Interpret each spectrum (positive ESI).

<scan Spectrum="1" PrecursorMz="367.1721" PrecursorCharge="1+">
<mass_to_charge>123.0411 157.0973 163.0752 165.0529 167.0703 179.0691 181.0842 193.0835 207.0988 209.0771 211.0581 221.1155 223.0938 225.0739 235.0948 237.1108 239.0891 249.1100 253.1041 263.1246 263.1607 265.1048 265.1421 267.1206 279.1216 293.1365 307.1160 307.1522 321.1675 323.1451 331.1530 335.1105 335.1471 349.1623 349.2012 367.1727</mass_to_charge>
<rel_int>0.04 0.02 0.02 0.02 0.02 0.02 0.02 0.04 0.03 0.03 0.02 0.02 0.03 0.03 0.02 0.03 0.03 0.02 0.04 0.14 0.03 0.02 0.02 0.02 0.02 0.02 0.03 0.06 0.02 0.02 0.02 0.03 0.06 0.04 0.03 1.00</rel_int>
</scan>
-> C17H28NaO7+; most likely C17H28O7 as [M+Na]+. No structure assigned. This scan alone may not settle the call. RT 380 s.
Assigned peaks: 123.0411 = C5H8NaO2+; 163.0752 = C10H11O2+; 167.0703 = C9H11O3+; 179.0691 = C10H11O3+ (C7H17NaO4 lost); 181.0842 = C10H13O3+ (C7H15NaO4 lost); 193.0835 = C9H14NaO3+ (C8H14O4 lost); 207.0988 = C10H16NaO3+ (C7H12O4 lost); 209.0771 = C9H14NaO4+ (C8H14O3 lost); 211.0581 = C10H11O5+ (C7H17NaO2 lost); 221.1155 = C13H17O3+ (C4H11NaO4 lost); 223.0938 = C10H16NaO4+ (C7H12O3 lost); 225.0739 = C11H13O5+ (C6H15NaO2 lost); 237.1108 = C13H17O4+ (C4H11NaO3 lost); 239.0891 = C10H16NaO5+ (C7H12O2 lost); 249.1100 = C14H17O4+ (C3H11NaO3 lost); 253.1041 = C11H18NaO5+ (C6H10O2 lost); 263.1246 = C13H20NaO4+ (C4H8O3 lost); 263.1607 = C14H24NaO3+ (C3H4O4 lost); 265.1421 = C15H21O4+ (C2H7NaO3 lost); 267.1206 = C14H19O5+ (C3H9NaO2 lost); 279.1216 = C15H19O5+ (C2H9NaO2 lost); 293.1365 = C16H21O5+ (CH7NaO2 lost); 307.1522 = C17H23O5+ (H5NaO2 lost); 323.1451 = C15H24NaO6+ (C2H4O lost); 349.1623 = C17H26NaO6+ (H2O lost); 367.1727 = precursor

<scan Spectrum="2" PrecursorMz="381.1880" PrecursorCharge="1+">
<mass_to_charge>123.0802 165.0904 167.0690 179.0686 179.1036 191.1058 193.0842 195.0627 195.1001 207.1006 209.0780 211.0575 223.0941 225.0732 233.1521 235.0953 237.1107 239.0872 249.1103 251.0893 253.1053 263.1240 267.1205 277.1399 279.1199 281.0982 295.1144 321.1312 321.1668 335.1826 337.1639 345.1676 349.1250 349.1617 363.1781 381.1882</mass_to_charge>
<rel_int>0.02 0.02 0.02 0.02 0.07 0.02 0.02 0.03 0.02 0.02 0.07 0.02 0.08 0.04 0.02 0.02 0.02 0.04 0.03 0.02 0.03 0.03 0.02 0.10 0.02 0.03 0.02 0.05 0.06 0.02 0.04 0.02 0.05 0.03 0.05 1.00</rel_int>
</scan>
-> Tentative composition C20H29O7+. This ion alone may not settle the call. RT 380 s.
Assigned peaks: 123.0802 = C8H11O+; 165.0904 = C10H13O2+; 167.0690 = C9H11O3+; 179.0686 = C10H11O3+; 191.1058 = C12H15O2+ (C8H14O5 lost); 193.0842 = C11H13O3+ (C9H16O4 lost); 195.1001 = C11H15O3+ (C9H14O4 lost); 207.1006 = C12H15O3+ (C8H14O4 lost); 233.1521 = C15H21O2+ (C5H8O5 lost); 235.0953 = C13H15O4+ (C7H14O3 lost); 237.1107 = C13H17O4+ (C7H12O3 lost); 249.1103 = C14H17O4+ (C6H12O3 lost); 251.0893 = C13H15O5+ (C7H14O2 lost); 253.1053 = C13H17O5+ (C7H12O2 lost); 267.1205 = C14H19O5+ (C6H10O2 lost); 321.1312 = C17H21O6+ (C3H8O lost); 321.1668 = C18H25O5+ (C2H4O2 lost); 335.1826 = C19H27O5+ (CH2O2 lost); 337.1639 = C18H25O6+ (C2H4O lost); 345.1676 = C20H25O5+ (2 H2O lost); 349.1617 = C19H25O6+ (CH4O lost); 363.1781 = C20H27O6+ (H2O lost); 381.1882 = precursor

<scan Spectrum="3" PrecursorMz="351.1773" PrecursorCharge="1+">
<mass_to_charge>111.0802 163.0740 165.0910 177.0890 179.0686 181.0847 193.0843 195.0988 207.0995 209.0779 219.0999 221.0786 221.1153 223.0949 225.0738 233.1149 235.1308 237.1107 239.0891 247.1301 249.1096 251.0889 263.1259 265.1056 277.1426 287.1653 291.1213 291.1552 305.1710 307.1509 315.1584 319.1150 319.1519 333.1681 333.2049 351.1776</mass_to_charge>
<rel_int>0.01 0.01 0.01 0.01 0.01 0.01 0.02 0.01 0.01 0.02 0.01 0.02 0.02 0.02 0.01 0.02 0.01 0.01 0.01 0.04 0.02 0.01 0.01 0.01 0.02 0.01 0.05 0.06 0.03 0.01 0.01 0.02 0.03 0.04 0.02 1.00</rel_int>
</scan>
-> Tentative composition C17H28NaO6+. This scan alone may not settle the call. RT 381 s.
Assigned peaks: 111.0802 = C7H11O+; 163.0740 = C10H11O2+ (C7H17NaO4 lost); 165.0910 = C10H13O2+ (C7H15NaO4 lost); 179.0686 = C10H11O3+ (C7H17NaO3 lost); 181.0847 = C10H13O3+ (C7H15NaO3 lost); 193.0843 = C11H13O3+ (C6H15NaO3 lost); 195.0988 = C9H16NaO3+ (C8H12O3 lost); 209.0779 = C9H14NaO4+ (C8H14O2 lost); 221.1153 = C13H17O3+ (C4H11NaO3 lost); 223.0949 = C12H15O4+ (C5H13NaO2 lost); 225.0738 = C11H13O5+ (C6H15NaO lost); 233.1149 = C12H18NaO3+ (C5H10O3 lost); 235.1308 = C14H19O3+ (C3H9NaO3 lost); 237.1107 = C13H17O4+ (C4H11NaO2 lost); 239.0891 = C10H16NaO5+ (C7H12O lost); 247.1301 = C13H20NaO3+ (C4H8O3 lost); 249.1096 = C12H18NaO4+ (C5H10O2 lost); 251.0889 = C11H16NaO5+ (C6H12O lost); 263.1259 = C15H19O4+ (C2H9NaO2 lost); 277.1426 = C16H21O4+ (CH7NaO2 lost); 291.1552 = C15H24NaO4+ (C2H4O2 lost); 305.1710 = C16H26NaO4+ (CH2O2 lost); 307.1509 = C15H24NaO5+ (C2H4O lost); 351.1776 = precursor

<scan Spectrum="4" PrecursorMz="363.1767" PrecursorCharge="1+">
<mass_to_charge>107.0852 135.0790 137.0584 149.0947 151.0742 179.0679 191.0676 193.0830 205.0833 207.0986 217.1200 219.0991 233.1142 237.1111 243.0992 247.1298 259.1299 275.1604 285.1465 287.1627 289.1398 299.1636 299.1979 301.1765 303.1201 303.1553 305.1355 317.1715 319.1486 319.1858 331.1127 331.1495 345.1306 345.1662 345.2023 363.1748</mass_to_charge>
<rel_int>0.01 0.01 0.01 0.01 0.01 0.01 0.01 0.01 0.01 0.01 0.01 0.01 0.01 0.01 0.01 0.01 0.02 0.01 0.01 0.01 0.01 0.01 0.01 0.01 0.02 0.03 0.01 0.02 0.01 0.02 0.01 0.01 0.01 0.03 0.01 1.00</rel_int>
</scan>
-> C18H28NaO6+; most likely C18H28O6 as [M+Na]+. No structure assigned. RT 390 s.
Assigned peaks: 107.0852 = C8H11+; 135.0790 = C9H11O+; 137.0584 = C8H9O2+; 149.0947 = C10H13O+; 151.0742 = C9H11O2+; 179.0679 = C8H12NaO3+ (C10H16O3 lost); 191.0676 = C9H12NaO3+ (C9H16O3 lost); 193.0830 = C9H14NaO3+ (C9H14O3 lost); 205.0833 = C10H14NaO3+ (C8H14O3 lost); 207.0986 = C10H16NaO3+ (C8H12O3 lost); 217.1200 = C12H18NaO2+ (C6H10O4 lost); 219.0991 = C11H16NaO3+ (C7H12O3 lost); 233.1142 = C12H18NaO3+ (C6H10O3 lost); 237.1111 = C13H17O4+ (C5H11NaO2 lost); 243.0992 = C13H16NaO3+ (C5H12O3 lost); 247.1298 = C13H20NaO3+ (C5H8O3 lost); 259.1299 = C14H20NaO3+ (C4H8O3 lost); 275.1604 = C15H24NaO3+ (C3H4O3 lost); 285.1465 = C18H21O3+ (H7NaO3 lost); 287.1627 = C18H23O3+ (H5NaO3 lost); 289.1398 = C15H22NaO4+ (C3H6O2 lost); 301.1765 = C17H26NaO3+ (CH2O3 lost); 303.1201 = C15H20NaO5+ (C3H8O lost); 303.1553 = C16H24NaO4+ (C2H4O2 lost); 305.1355 = C15H22NaO5+ (C3H6O lost); 317.1715 = C17H26NaO4+ (CH2O2 lost); 319.1858 = C17H28NaO4+ (CO2 lost); 331.1495 = C17H24NaO5+ (CH4O lost); 345.1662 = C18H26NaO5+ (H2O lost); 363.1748 = precursor

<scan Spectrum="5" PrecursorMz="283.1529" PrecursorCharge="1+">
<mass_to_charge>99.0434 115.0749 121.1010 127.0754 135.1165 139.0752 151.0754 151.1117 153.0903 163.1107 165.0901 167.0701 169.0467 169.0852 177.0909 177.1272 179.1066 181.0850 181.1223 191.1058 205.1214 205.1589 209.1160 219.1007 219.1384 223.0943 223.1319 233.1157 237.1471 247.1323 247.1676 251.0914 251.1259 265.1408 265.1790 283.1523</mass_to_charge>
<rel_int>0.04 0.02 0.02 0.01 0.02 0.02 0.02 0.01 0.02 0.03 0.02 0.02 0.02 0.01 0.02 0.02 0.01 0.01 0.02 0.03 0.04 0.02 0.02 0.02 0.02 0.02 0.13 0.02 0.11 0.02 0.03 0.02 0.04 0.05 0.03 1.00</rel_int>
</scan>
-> C15H23O5+; most likely C15H22O5 as [M+H]+. No structure assigned. RT 393 s.
Ranked candidates for C15H22O5 [M+H]+: artemisinin, CC1CCC2C(C)C(=O)OC3OC4(C)CCC1C32OO4 (0.44); COC12OOC(C)(C)C=C1C(=O)C(C)(C)C(=O)C2(C)C (0.05); 3,4-dimethyl-5-carboxyethyl-2-furanhexanoic acid, Cc1c(CCCCCC(=O)O)oc(CCC(=O)O)c1C (0.04); something else (0.47)
Assigned peaks: 99.0434 = C5H7O2+ (C10H16O3 lost); 115.0749 = C6H11O2+ (C9H12O3 lost); 121.1010 = C9H13+ (C6H10O5 lost); 127.0754 = C7H11O2+ (C8H12O3 lost); 135.1165 = C10H15+ (C5H8O5 lost); 139.0752 = C8H11O2+ (C7H12O3 lost); 151.0754 = C9H11O2+ (C6H12O3 lost); 151.1117 = C10H15O+ (C5H8O4 lost); 153.0903 = C9H13O2+ (C6H10O3 lost); 163.1107 = C11H15O+ (C4H8O4 lost); 165.0901 = C10H13O2+ (C5H10O3 lost); 167.0701 = C9H11O3+ (C6H12O2 lost); 169.0852 = C9H13O3+ (C6H10O2 lost); 177.0909 = C11H13O2+ (C4H10O3 lost); 177.1272 = C12H17O+ (C3H6O4 lost); 179.1066 = C11H15O2+ (C4H8O3 lost); 181.0850 = C10H13O3+ (C5H10O2 lost); 181.1223 = C11H17O2+ (C4H6O3 lost); 191.1058 = C12H15O2+ (C3H8O3 lost); 205.1214 = C13H17O2+ (C2H6O3 lost); 209.1160 = C12H17O3+ (C3H6O2 lost); 219.1007 = C13H15O3+ (C2H8O2 lost); 223.1319 = C13H19O3+ (C2H4O2 lost); 233.1157 = C14H17O3+ (CH6O2 lost); 237.1471 = C14H21O3+ (CH2O2 lost); 247.1323 = C15H19O3+ (2 H2O lost); 251.1259 = C14H19O4+ (CH4O lost); 283.1523 = precursor

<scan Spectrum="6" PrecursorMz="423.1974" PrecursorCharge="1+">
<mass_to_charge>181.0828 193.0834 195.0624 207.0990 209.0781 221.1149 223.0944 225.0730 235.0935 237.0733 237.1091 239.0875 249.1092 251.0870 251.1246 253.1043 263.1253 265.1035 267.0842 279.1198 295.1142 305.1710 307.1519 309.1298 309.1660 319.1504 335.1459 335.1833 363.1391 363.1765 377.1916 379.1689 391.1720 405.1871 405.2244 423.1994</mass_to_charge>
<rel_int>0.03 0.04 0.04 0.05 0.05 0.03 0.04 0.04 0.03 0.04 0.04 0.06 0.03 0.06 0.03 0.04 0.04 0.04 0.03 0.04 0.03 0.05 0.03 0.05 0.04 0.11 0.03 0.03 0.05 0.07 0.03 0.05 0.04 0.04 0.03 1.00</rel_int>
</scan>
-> C20H32NaO8+; most likely C20H32O8 as [M+Na]+. No structure assigned. RT 393 s.
Assigned peaks: 181.0828 = C8H14NaO3+; 193.0834 = C9H14NaO3+; 195.0624 = C8H12NaO4+; 207.0990 = C10H16NaO3+; 209.0781 = C9H14NaO4+; 221.1149 = C11H18NaO3+; 223.0944 = C12H15O4+; 225.0730 = C9H14NaO5+ (C11H18O3 lost); 235.0935 = C11H16NaO4+ (C9H16O4 lost); 237.0733 = C10H14NaO5+ (C10H18O3 lost); 237.1091 = C11H18NaO4+ (C9H14O4 lost); 239.0875 = C10H16NaO5+ (C10H16O3 lost); 249.1092 = C12H18NaO4+ (C8H14O4 lost); 251.0870 = C11H16NaO5+ (C9H16O3 lost); 251.1246 = C12H20NaO4+ (C8H12O4 lost); 253.1043 = C11H18NaO5+ (C9H14O3 lost); 263.1253 = C13H20NaO4+ (C7H12O4 lost); 265.1035 = C12H18NaO5+ (C8H14O3 lost); 267.0842 = C13H15O6+ (C7H17NaO2 lost); 279.1198 = C13H20NaO5+ (C7H12O3 lost); 295.1142 = C13H20NaO6+ (C7H12O2 lost); 305.1710 = C16H26NaO4+ (C4H6O4 lost); 307.1519 = C17H23O5+ (C3H9NaO3 lost); 309.1298 = C14H22NaO6+ (C6H10O2 lost); 309.1660 = C15H26NaO5+ (C5H6O3 lost); 319.1504 = C16H24NaO5+ (C4H8O3 lost); 335.1833 = C19H27O5+ (CH5NaO3 lost); 363.1391 = C17H24NaO7+ (C3H8O lost); 363.1765 = C18H28NaO6+ (C2H4O2 lost); 377.1916 = C19H30NaO6+ (CH2O2 lost); 391.1720 = C19H28NaO7+ (CH4O lost); 405.1871 = C20H30NaO7+ (H2O lost); 423.1994 = precursor

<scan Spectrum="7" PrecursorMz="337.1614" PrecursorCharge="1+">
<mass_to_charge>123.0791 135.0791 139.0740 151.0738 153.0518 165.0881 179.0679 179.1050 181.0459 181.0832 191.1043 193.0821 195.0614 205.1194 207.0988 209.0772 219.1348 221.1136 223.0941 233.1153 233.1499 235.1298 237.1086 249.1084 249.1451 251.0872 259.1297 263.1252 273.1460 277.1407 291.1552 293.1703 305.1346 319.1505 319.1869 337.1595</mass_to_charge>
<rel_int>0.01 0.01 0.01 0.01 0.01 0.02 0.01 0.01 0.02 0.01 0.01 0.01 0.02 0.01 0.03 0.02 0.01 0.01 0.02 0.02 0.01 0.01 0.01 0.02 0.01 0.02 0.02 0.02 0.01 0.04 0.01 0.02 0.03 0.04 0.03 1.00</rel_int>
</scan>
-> Tentative composition C16H26NaO6+. This ion alone may not settle the call. RT 396 s.
Assigned peaks: 123.0791 = C8H11O+; 135.0791 = C9H11O+; 139.0740 = C8H11O2+ (C8H15NaO4 lost); 151.0738 = C9H11O2+ (C7H15NaO4 lost); 153.0518 = C6H10NaO3+ (C10H16O3 lost); 165.0881 = C8H14NaO2+ (C8H12O4 lost); 179.0679 = C8H12NaO3+ (C8H14O3 lost); 179.1050 = C11H15O2+ (C5H11NaO4 lost); 181.0459 = C7H10NaO4+ (C9H16O2 lost); 181.0832 = C8H14NaO3+ (C8H12O3 lost); 191.1043 = C10H16NaO2+ (C6H10O4 lost); 193.0821 = C9H14NaO3+ (C7H12O3 lost); 195.0614 = C8H12NaO4+ (C8H14O2 lost); 205.1194 = C11H18NaO2+ (C5H8O4 lost); 207.0988 = C10H16NaO3+ (C6H10O3 lost); 209.0772 = C9H14NaO4+ (C7H12O2 lost); 219.1348 = C12H20NaO2+ (C4H6O4 lost); 221.1136 = C11H18NaO3+ (C5H8O3 lost); 223.0941 = C10H16NaO4+ (C6H10O2 lost); 233.1153 = C14H17O3+ (C2H9NaO3 lost); 233.1499 = C13H22NaO2+ (C3H4O4 lost); 235.1298 = C12H20NaO3+ (C4H6O3 lost); 237.1086 = C11H18NaO4+ (C5H8O2 lost); 249.1084 = C12H18NaO4+ (C4H8O2 lost); 249.1451 = C13H22NaO3+ (C3H4O3 lost); 251.0872 = C11H16NaO5+ (C5H10O lost); 259.1297 = C14H20NaO3+ (C2H6O3 lost); 263.1252 = C13H20NaO4+ (C3H6O2 lost); 273.1460 = C15H22NaO3+ (CH2O2 + H2O lost); 277.1407 = C14H22NaO4+ (C2H4O2 lost); 291.1552 = C15H24NaO4+ (CH2O2 lost); 293.1703 = C15H26NaO4+ (CO2 lost); 305.1346 = C15H22NaO5+ (CH4O lost); 319.1505 = C16H24NaO5+ (H2O lost); 337.1595 = precursor

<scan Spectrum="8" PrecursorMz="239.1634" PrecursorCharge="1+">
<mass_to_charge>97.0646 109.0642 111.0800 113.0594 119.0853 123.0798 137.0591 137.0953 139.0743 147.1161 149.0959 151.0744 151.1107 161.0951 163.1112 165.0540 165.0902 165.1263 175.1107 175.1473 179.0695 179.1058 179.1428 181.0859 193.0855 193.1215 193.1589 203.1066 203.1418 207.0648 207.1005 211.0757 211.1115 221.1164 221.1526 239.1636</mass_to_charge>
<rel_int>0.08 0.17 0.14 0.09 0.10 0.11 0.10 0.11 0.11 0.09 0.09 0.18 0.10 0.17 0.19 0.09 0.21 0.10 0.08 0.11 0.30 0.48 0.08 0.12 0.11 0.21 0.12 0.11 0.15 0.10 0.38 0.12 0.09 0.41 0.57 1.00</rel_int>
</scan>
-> C14H23O3+; most likely C14H22O3 as [M+H]+. No structure assigned. RT 397 s.
Assigned peaks: 97.0646 = C6H9O+ (C8H14O2 lost); 109.0642 = C7H9O+ (C7H14O2 lost); 111.0800 = C7H11O+ (C7H12O2 lost); 113.0594 = C6H9O2+ (C8H14O lost); 119.0853 = C9H11+ (C5H12O3 lost); 123.0798 = C8H11O+ (C6H12O2 lost); 137.0591 = C8H9O2+ (C6H14O lost); 137.0953 = C9H13O+ (C5H10O2 lost); 139.0743 = C8H11O2+ (C6H12O lost); 147.1161 = C11H15+ (C3H8O3 lost); 149.0959 = C10H13O+ (C4H10O2 lost); 151.0744 = C9H11O2+ (C5H12O lost); 151.1107 = C10H15O+ (C4H8O2 lost); 161.0951 = C11H13O+ (C3H10O2 lost); 163.1112 = C11H15O+ (C3H8O2 lost); 165.0902 = C10H13O2+ (C4H10O lost); 165.1263 = C11H17O+ (C3H6O2 lost); 175.1107 = C12H15O+ (C2H8O2 lost); 175.1473 = C13H19+ (CH2O2 + H2O lost); 179.1058 = C11H15O2+ (C3H8O lost); 179.1428 = C12H19O+ (C2H4O2 lost); 181.0859 = C10H13O3+ (C4H10 lost); 193.1215 = C12H17O2+ (C2H6O lost); 203.1418 = C14H19O+ (2 H2O lost); 221.1526 = C14H21O2+ (H2O lost); 239.1636 = precursor

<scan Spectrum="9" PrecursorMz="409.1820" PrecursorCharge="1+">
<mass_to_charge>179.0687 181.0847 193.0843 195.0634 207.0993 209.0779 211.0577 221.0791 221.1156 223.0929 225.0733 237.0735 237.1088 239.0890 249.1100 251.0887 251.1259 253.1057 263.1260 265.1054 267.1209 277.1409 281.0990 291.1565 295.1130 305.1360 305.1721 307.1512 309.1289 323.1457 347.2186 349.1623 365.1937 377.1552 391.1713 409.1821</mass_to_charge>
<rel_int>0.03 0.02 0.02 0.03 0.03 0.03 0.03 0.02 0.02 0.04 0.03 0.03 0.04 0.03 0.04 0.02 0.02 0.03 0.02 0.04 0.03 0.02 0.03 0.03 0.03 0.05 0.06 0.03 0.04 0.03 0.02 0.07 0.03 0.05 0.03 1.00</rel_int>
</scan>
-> Tentative composition C19H30NaO8+. RT 398 s.
Assigned peaks: 179.0687 = C10H11O3+; 181.0847 = C10H13O3+; 193.0843 = C11H13O3+; 195.0634 = C10H11O4+; 207.0993 = C10H16NaO3+; 209.0779 = C9H14NaO4+; 211.0577 = C8H12NaO5+ (C11H18O3 lost); 221.0791 = C12H13O4+ (C7H17NaO4 lost); 221.1156 = C13H17O3+ (C6H13NaO5 lost); 223.0929 = C10H16NaO4+ (C9H14O4 lost); 225.0733 = C9H14NaO5+ (C10H16O3 lost); 237.0735 = C10H14NaO5+ (C9H16O3 lost); 237.1088 = C11H18NaO4+ (C8H12O4 lost); 239.0890 = C10H16NaO5+ (C9H14O3 lost); 249.1100 = C14H17O4+ (C5H13NaO4 lost); 251.0887 = C11H16NaO5+ (C8H14O3 lost); 251.1259 = C14H19O4+ (C5H11NaO4 lost); 253.1057 = C13H17O5+ (C6H13NaO3 lost); 263.1260 = C15H19O4+ (C4H11NaO4 lost); 265.1054 = C14H17O5+ (C5H13NaO3 lost); 267.1209 = C14H19O5+ (C5H11NaO3 lost); 277.1409 = C14H22NaO4+ (C5H8O4 lost); 281.0990 = C12H18NaO6+ (C7H12O2 lost); 295.1130 = C13H20NaO6+ (C6H10O2 lost); 309.1289 = C14H22NaO6+ (C5H8O2 lost); 323.1457 = C15H24NaO6+ (C4H6O2 lost); 365.1937 = C18H30NaO6+ (CO2 lost); 377.1552 = C18H26NaO7+ (CH4O lost); 391.1713 = C19H28NaO7+ (H2O lost); 409.1821 = precursor

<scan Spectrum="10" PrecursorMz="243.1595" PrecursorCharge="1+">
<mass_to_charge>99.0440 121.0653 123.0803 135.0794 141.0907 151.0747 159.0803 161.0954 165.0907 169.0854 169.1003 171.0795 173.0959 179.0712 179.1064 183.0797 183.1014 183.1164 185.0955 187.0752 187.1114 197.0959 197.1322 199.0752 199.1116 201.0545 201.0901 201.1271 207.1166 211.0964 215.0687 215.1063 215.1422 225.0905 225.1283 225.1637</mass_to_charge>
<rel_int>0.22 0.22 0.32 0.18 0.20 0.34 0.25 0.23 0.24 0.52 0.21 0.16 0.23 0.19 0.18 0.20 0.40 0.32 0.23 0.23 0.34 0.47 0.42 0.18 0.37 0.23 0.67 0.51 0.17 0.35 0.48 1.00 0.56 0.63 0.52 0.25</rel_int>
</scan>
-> Tentative composition C13H23O4+. This ion alone may not settle the call. RT 405 s.

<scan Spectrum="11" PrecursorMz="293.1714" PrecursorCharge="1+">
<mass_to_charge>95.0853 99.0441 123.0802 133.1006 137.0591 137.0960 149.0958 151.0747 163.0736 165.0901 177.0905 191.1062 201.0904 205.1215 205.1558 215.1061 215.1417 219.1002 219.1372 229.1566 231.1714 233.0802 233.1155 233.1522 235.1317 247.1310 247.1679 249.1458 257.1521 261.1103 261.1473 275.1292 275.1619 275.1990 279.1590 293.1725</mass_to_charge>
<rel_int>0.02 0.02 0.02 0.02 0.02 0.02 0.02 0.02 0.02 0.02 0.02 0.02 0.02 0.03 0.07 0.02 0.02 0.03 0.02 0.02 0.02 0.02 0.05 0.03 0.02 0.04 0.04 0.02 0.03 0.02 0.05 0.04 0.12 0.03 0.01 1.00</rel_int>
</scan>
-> Tentative composition C15H26NaO4+. This scan alone may not settle the call. RT 407 s.

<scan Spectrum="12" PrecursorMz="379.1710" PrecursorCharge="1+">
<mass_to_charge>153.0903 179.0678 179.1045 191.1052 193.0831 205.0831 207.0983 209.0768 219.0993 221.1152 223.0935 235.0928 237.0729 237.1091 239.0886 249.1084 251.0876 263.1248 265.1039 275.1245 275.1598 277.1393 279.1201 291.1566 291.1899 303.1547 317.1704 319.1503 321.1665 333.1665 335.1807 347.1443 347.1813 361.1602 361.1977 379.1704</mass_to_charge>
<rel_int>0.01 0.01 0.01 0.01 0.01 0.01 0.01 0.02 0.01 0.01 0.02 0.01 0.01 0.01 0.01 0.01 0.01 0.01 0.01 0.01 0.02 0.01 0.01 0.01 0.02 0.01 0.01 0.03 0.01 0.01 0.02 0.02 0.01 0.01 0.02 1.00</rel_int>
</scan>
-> Tentative composition C18H28NaO7+. RT 408 s.
Assigned peaks: 153.0903 = C9H13O2+; 179.0678 = C8H12NaO3+; 179.1045 = C9H16NaO2+; 191.1052 = C12H15O2+ (C6H13NaO5 lost); 193.0831 = C9H14NaO3+ (C9H14O4 lost); 205.0831 = C10H14NaO3+ (C8H14O4 lost); 207.0983 = C10H16NaO3+ (C8H12O4 lost); 209.0768 = C9H14NaO4+ (C9H14O3 lost); 221.1152 = C13H17O3+ (C5H11NaO4 lost); 223.0935 = C10H16NaO4+ (C8H12O3 lost); 235.0928 = C11H16NaO4+ (C7H12O3 lost); 237.0729 = C10H14NaO5+ (C8H14O2 lost); 237.1091 = C11H18NaO4+ (C7H10O3 lost); 239.0886 = C10H16NaO5+ (C8H12O2 lost); 249.1084 = C12H18NaO4+ (C6H10O3 lost); 251.0876 = C11H16NaO5+ (C7H12O2 lost); 263.1248 = C13H20NaO4+ (C5H8O3 lost); 265.1039 = C12H18NaO5+ (C6H10O2 lost); 275.1245 = C14H20NaO4+ (C4H8O3 lost); 275.1598 = C15H24NaO3+ (C3H4O4 lost); 277.1393 = C14H22NaO4+ (C4H6O3 lost); 303.1547 = C16H24NaO4+ (C2H4O3 lost); 317.1704 = C17H26NaO4+ (CH2O3 lost); 319.1503 = C16H24NaO5+ (C2H4O2 lost); 321.1665 = C16H26NaO5+ (C2H2O2 lost); 333.1665 = C17H26NaO5+ (CH2O2 lost); 335.1807 = C17H28NaO5+ (CO2 lost); 347.1443 = C17H24NaO6+ (CH4O lost); 361.1602 = C18H26NaO6+ (H2O lost); 379.1704 = precursor

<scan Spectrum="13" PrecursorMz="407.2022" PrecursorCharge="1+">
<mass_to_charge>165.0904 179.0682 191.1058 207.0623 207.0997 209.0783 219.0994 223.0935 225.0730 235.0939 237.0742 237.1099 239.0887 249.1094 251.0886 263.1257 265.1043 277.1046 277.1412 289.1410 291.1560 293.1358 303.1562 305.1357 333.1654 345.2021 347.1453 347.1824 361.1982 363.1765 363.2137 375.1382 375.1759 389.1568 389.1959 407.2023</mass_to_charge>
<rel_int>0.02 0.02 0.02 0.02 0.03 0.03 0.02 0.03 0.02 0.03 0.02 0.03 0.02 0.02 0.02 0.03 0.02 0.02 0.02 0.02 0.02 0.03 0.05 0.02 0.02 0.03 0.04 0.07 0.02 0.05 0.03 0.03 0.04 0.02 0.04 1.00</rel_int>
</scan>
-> Tentative composition C20H32NaO7+. This scan alone may not settle the call. RT 408 s.
Assigned peaks: 165.0904 = C10H13O2+; 191.1058 = C12H15O2+; 207.0623 = C9H12NaO4+; 207.0997 = C12H15O3+; 209.0783 = C9H14NaO4+ (C11H18O3 lost); 223.0935 = C10H16NaO4+ (C10H16O3 lost); 225.0730 = C9H14NaO5+ (C11H18O2 lost); 235.0939 = C11H16NaO4+ (C9H16O3 lost); 237.0742 = C12H13O5+ (C8H19NaO2 lost); 237.1099 = C11H18NaO4+ (C9H14O3 lost); 239.0887 = C10H16NaO5+ (C10H16O2 lost); 249.1094 = C12H18NaO4+ (C8H14O3 lost); 251.0886 = C11H16NaO5+ (C9H16O2 lost); 263.1257 = C15H19O4+ (C5H13NaO3 lost); 265.1043 = C12H18NaO5+ (C8H14O2 lost); 277.1046 = C13H18NaO5+ (C7H14O2 lost); 277.1412 = C16H21O4+ (C4H11NaO3 lost); 291.1560 = C15H24NaO4+ (C5H8O3 lost); 303.1562 = C16H24NaO4+ (C4H8O3 lost); 333.1654 = C17H26NaO5+ (C3H6O2 lost); 345.2021 = C19H30NaO4+ (CH2O3 lost); 347.1453 = C17H24NaO6+ (C3H8O lost); 347.1824 = C18H28NaO5+ (C2H4O2 lost); 361.1982 = C19H30NaO5+ (CH2O2 lost); 363.1765 = C18H28NaO6+ (C2H4O lost); 363.2137 = C19H32NaO5+ (CO2 lost); 375.1759 = C19H28NaO6+ (CH4O lost); 407.2023 = precursor

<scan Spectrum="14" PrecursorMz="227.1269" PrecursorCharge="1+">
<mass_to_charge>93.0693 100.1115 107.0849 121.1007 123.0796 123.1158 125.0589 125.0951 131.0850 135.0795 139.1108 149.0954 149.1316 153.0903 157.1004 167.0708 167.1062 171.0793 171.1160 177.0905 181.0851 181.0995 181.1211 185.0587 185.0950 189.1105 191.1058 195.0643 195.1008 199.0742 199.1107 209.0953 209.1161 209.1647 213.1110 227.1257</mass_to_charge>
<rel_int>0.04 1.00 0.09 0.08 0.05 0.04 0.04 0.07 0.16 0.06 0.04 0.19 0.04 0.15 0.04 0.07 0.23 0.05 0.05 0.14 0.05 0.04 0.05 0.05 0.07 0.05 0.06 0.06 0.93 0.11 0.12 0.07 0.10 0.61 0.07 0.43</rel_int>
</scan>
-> Ion formula C12H19O4+; adduct and structure open. This scan alone may not settle the call. RT 411 s.

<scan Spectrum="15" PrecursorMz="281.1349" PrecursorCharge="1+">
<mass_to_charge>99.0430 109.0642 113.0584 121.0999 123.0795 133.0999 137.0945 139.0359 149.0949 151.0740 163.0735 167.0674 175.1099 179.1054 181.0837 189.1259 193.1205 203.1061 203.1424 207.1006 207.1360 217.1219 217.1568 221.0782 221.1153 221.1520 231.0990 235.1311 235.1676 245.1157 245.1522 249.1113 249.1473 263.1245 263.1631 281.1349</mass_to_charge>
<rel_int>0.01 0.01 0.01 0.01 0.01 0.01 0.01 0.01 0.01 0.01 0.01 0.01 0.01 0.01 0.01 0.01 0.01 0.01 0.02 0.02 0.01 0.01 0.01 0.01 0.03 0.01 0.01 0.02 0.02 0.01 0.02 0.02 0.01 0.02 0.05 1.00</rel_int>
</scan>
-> Tentative composition C13H22NaO5+. The call may need more than this one scan. RT 412 s.
Assigned peaks: 99.0430 = C5H7O2+ (C8H15NaO3 lost); 109.0642 = C7H9O+ (C6H13NaO4 lost); 113.0584 = C6H9O2+ (C7H13NaO3 lost); 121.0999 = C9H13+ (C4H9NaO5 lost); 123.0795 = C8H11O+ (C5H11NaO4 lost); 133.0999 = C10H13+ (C3H9NaO5 lost); 137.0945 = C9H13O+ (C4H9NaO4 lost); 139.0359 = C5H8NaO3+ (C8H14O2 lost); 149.0949 = C10H13O+ (C3H9NaO4 lost); 151.0740 = C9H11O2+ (C4H11NaO3 lost); 167.0674 = C7H12NaO3+ (C6H10O2 lost); 179.1054 = C11H15O2+ (C2H7NaO3 lost); 181.0837 = C8H14NaO3+ (C5H8O2 lost); 189.1259 = C13H17O+ (H5NaO4 lost); 193.1205 = C12H17O2+ (CH5NaO3 lost); 203.1061 = C13H15O2+ (H7NaO3 lost); 207.1006 = C12H15O3+ (CH7NaO2 lost); 221.0782 = C10H14NaO4+ (C3H8O lost); 221.1153 = C13H17O3+ (H5NaO2 lost); 263.1245 = C13H20NaO4+ (H2O lost); 281.1349 = precursor

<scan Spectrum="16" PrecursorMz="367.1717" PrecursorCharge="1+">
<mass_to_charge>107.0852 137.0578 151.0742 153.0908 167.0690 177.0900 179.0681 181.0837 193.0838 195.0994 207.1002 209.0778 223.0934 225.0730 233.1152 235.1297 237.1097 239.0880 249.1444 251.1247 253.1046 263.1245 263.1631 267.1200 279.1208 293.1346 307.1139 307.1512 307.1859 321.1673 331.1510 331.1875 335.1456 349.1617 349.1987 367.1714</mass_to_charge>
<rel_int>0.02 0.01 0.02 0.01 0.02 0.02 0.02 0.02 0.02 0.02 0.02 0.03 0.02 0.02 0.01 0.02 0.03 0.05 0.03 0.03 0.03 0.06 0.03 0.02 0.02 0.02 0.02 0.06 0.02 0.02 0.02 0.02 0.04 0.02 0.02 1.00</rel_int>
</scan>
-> Tentative composition C17H28NaO7+. This scan alone may not settle the call. RT 414 s.
Assigned peaks: 107.0852 = C8H11+; 151.0742 = C9H11O2+; 153.0908 = C9H13O2+; 167.0690 = C9H11O3+; 177.0900 = C11H13O2+ (C6H15NaO5 lost); 181.0837 = C8H14NaO3+ (C9H14O4 lost); 207.1002 = C12H15O3+ (C5H13NaO4 lost); 209.0778 = C9H14NaO4+ (C8H14O3 lost); 223.0934 = C10H16NaO4+ (C7H12O3 lost); 225.0730 = C9H14NaO5+ (C8H14O2 lost); 233.1152 = C14H17O3+ (C3H11NaO4 lost); 235.1297 = C12H20NaO3+ (C5H8O4 lost); 237.1097 = C11H18NaO4+ (C6H10O3 lost); 239.0880 = C10H16NaO5+ (C7H12O2 lost); 249.1444 = C13H22NaO3+ (C4H6O4 lost); 251.1247 = C12H20NaO4+ (C5H8O3 lost); 253.1046 = C11H18NaO5+ (C6H10O2 lost); 263.1245 = C13H20NaO4+ (C4H8O3 lost); 263.1631 = C16H23O3+ (CH5NaO4 lost); 267.1200 = C12H20NaO5+ (C5H8O2 lost); 279.1208 = C15H19O5+ (C2H9NaO2 lost); 293.1346 = C14H22NaO5+ (C3H6O2 lost); 307.1139 = C14H20NaO6+ (C3H8O lost); 307.1512 = C15H24NaO5+ (C2H4O2 lost); 321.1673 = C16H26NaO5+ (CH2O2 lost); 335.1456 = C16H24NaO6+ (CH4O lost); 349.1617 = C17H26NaO6+ (H2O lost); 367.1714 = precursor

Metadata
Source given for the study: environmental samples
Instrument: LTQ Orbitrap Elite
Study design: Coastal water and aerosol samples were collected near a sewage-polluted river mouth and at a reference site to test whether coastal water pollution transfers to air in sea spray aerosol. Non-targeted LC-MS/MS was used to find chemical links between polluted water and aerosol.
Material: sea spray aerosol on filter
Dataset: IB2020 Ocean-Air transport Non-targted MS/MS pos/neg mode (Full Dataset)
